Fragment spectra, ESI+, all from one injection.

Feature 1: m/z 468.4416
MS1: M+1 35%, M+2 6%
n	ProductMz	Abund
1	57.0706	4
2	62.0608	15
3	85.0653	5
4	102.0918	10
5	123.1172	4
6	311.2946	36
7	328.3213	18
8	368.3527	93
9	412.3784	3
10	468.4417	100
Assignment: Likely CCCCCCCCCCCCCCCCCC(=O)OCCN1C(C)(C)CC(O)CC1(C)C or a close isomer (C29H57NO3, [M+H]+). RT 5.9 min.
Peaks: m/z 62.0608 C2H8NO+; m/z 85.0653 C5H9O+; m/z 102.0918 C5H12NO+; m/z 123.1172 C9H15+; m/z 311.2946 C20H39O2+ (C9H19NO lost); m/z 328.3213 C20H42NO2+ (C9H16O lost); m/z 368.3527 C23H46NO2+ (C6H12O lost); m/z 468.4417 C29H58NO3+ precursor
Possible structures for C29H57NO3 [M+H]+ (probability): CCCCCCCCCCCCCCCCCC(=O)OCCN1C(C)(C)CC(O)CC1(C)C: 71%; other: 29%

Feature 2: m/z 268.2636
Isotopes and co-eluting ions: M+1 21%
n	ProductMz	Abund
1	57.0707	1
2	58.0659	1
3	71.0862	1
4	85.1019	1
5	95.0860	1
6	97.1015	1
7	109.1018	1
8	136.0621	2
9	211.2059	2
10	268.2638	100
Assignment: The ion is C17H34NO+. RT 5.8 min.
Peaks: m/z 57.0707 C4H9+; m/z 58.0659 C3H8N+; m/z 71.0862 C5H11+ (C12H23NO lost); m/z 85.1019 C6H13+ (C11H21NO lost); m/z 95.0860 C7H11+ (C10H23NO lost); m/z 97.1015 C7H13+ (C10H21NO lost); m/z 109.1018 C8H13+ (C9H21NO lost); m/z 211.2059 C14H27O+ (C3H7N lost); m/z 268.2638 C17H34NO+ precursor

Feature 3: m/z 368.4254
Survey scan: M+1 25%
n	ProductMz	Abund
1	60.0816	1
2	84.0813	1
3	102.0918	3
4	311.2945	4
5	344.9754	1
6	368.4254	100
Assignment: Ion formula probably C25H54N+. This scan alone may not settle the call. RT 5.9 min.

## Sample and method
Sample origin: Danio rerio
MS platform: Thermo Q Exactive HF-X Orbitrap
Run details: method: reversed phase C18, positive/negative switching, lipidomics; time: 4 weeks; genotype: wild type; material: muscle; chromatography: Reversed phase; ACQUITY UPLC BEH C18 (100 x 2.1mm,1.7um)
Study: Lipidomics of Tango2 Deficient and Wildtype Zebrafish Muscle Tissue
